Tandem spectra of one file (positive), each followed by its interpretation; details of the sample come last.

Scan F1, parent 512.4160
abundant, > 50 % | 512.4170 [C26H58NO8+ (precursor)]
less abundant, 10–50 % | 133.0847, 327.2028 [C14H31O8+]
low abundance, ≤ 10 % | 88.1096, 89.0601 [C4H9O2+], 133.1017, 177.1131 [C8H17O4+], 200.2426, 283.1816, 327.2293, 390.9534
Annotation?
Tentative composition C26H58NO8+. This scan alone may not settle the call. (p = 0.76). Retention time: 5.2 min.
Structure candidates for C26H54O8 [M+NH4]+, most likely first: Dodecylheptaglycol, CCCCCCCCCCCCOCCOCCOCCOCCOCCOCCOCCO, p=0.11; CCCCCCCCCCC(C)OCCOCCOCCOCCOCCOCCOCCO (in silico), p=0.03; something else, p=0.86

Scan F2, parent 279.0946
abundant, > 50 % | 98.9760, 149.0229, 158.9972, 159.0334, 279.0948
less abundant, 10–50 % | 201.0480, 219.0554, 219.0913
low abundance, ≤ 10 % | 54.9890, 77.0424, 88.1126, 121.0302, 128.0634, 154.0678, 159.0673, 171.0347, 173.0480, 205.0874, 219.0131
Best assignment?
Composition C18H16OP+; not identified further. Much of the strong signal is not assigned to this ion. Retention time: 4.3 min.

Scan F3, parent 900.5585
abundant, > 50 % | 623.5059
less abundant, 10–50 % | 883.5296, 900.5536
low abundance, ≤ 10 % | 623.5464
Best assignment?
Ion C47H83NO13P+, likely [M+NH4]+ of C47H79O13P; structure open. (p = 0.79). Retention time: 5.1 min.

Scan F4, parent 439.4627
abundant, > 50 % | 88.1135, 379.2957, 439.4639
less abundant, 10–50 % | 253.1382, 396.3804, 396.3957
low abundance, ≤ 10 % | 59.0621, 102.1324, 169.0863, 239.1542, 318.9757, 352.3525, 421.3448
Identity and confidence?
Composition C28H59N2O+; not identified further. This scan alone may not settle the call. Retention time: 5.2 min.

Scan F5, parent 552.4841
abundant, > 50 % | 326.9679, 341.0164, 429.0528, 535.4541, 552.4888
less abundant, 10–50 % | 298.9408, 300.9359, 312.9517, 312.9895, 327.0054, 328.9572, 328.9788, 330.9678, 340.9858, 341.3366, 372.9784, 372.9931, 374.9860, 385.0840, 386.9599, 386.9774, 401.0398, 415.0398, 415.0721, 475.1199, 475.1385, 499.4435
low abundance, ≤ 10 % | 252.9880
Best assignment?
Composition C30H66NO7+; not identified further. This scan alone may not settle the call. Much of the strong signal is not assigned to this ion. Retention time: 4.4 min.

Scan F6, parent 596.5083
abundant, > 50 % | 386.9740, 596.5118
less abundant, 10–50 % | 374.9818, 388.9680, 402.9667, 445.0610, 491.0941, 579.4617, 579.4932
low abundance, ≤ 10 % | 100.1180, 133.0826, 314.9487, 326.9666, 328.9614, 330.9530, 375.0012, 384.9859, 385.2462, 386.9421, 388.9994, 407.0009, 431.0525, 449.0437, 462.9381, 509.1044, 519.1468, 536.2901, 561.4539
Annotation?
Tentative composition C32H70NO8+. This scan alone may not settle the call. Much of the strong signal is not assigned to this ion. Retention time: 4.3 min.

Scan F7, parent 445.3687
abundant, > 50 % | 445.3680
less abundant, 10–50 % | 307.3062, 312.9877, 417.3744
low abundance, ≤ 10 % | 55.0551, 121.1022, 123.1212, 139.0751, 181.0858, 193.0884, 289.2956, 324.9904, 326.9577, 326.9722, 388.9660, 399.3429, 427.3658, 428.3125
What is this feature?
Tentative composition C29H49O3+. Retention time: 5.1 min.

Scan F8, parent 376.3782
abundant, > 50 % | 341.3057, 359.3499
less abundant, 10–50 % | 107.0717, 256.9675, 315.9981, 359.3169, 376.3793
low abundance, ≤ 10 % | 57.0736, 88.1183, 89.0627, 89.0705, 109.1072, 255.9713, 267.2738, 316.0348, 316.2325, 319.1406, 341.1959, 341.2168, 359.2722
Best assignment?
Tentative composition C22H50NO3+. This scan alone may not settle the call. Retention time: 4.9 min.

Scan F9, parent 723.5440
abundant, > 50 % | 723.5416 [C39H77N2NaO6P+ (precursor)]
less abundant, 10–50 % | 540.4734, 664.4695 [C36H68NNaO6P+]
low abundance, ≤ 10 % | 500.4823
Best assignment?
A weak lead: SM 34:2;O2, C39H77N2O6P, [M+Na]+. (p = 0.55). Retention time: 5.3 min.

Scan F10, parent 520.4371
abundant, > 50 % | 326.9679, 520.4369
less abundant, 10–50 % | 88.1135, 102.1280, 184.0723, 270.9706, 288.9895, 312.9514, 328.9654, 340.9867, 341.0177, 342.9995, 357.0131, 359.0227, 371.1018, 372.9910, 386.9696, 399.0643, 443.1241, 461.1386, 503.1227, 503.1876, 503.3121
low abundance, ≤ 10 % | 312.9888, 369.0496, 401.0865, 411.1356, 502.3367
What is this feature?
By mass alone: 102.1280 C6H16N+, 88.1135 C5H14N+. Retention time: 5.0 min.

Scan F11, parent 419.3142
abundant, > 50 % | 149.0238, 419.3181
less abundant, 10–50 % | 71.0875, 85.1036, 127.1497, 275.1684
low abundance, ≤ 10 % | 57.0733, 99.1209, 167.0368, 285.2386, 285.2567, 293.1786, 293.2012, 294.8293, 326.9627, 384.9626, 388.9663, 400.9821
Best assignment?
Tentative composition C26H43O4+. This ion alone may not settle the call. Retention time: 4.7 min.

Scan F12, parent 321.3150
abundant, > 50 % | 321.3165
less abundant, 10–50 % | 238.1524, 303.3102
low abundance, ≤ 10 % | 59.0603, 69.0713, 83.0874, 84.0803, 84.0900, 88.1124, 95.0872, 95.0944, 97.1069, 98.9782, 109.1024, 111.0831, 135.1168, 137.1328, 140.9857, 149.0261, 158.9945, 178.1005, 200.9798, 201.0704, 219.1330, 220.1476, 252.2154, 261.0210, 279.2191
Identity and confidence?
Tentative composition C22H41O+. This scan alone may not settle the call. Retention time: 4.5 min.

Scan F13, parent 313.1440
abundant, > 50 % | 91.0553 [C7H7+], 149.0225
less abundant, 10–50 % | 205.0868 [C12H13O3+], 239.0704 [C15H11O3+], 310.9662
low abundance, ≤ 10 % | 65.0434, 165.1318, 239.0817, 271.9362, 295.1852
What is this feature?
Composition C19H21O4+; not identified further. Likely class: Benzene and substituted derivatives. This scan alone may not settle the call. (p = 0.96). Retention time: 5.0 min.

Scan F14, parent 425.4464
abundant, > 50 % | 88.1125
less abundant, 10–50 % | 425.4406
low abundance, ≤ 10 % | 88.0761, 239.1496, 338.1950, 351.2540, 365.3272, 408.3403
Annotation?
By mass alone: 88.1125 C5H14N+, 88.0761 C4H10NO+. Retention time: 4.4 min.

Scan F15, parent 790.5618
abundant, > 50 % | 790.5602 [C42H81NO10P+ (precursor)]
less abundant, 10–50 % | 184.0736 [C5H15NO4P+], 756.5580, 772.5493 [C42H79NO9P+]
low abundance, ≤ 10 % | 537.3406, 650.4301, 690.4579, 702.4672, 730.3970, 754.5367 [C42H77NO8P+]
What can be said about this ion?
Tentative composition C42H81NO10P+. (p = 0.69). Retention time: 4.4 min.

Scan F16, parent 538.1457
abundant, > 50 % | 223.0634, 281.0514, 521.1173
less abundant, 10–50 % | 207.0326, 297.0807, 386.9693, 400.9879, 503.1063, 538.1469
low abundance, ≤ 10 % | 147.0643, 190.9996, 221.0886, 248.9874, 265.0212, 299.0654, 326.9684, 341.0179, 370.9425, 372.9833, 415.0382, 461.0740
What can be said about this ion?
Likely siloxane background ion. (p = 0.95). Retention time: 4.7 min.

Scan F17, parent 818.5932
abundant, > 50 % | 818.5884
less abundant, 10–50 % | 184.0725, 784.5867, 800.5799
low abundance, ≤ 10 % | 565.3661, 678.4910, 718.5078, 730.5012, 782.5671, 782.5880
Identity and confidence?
A weak lead: PC 36:2;O2, C44H84NO10P, [M+H]+. Retention time: 5.1 min.

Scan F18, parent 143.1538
abundant, > 50 % | 143.1542 [C8H19N2+ (precursor)]
less abundant, 10–50 % | 59.0631, 101.1080 [C5H13N2+]
low abundance, ≤ 10 % | 60.0465, 84.0811 [C5H10N+], 102.0935
Best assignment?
Ion C8H19N2+, likely [M+H]+ of C8H18N2; structure open. Likely class: Organonitrogen compounds. (p = 0.87). Retention time: 5.0 min.
Structure candidates for C8H18N2 [M+H]+, most likely first: N,N'-di(propan-2-yl)ethene-1,2-diamine, CC(C)NC=CNC(C)C, p=0.06; N,N'-di(propan-2-yl)ethanimidamide, CC(=NC(C)C)NC(C)C, p=0.06; something else, p=0.88

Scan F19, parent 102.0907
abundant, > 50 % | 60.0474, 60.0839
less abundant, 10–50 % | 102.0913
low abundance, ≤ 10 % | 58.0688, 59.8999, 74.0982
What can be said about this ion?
Tentative composition C5H12NO+. Retention time: 5.0 min.

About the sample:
Run type: pooled QC
Study: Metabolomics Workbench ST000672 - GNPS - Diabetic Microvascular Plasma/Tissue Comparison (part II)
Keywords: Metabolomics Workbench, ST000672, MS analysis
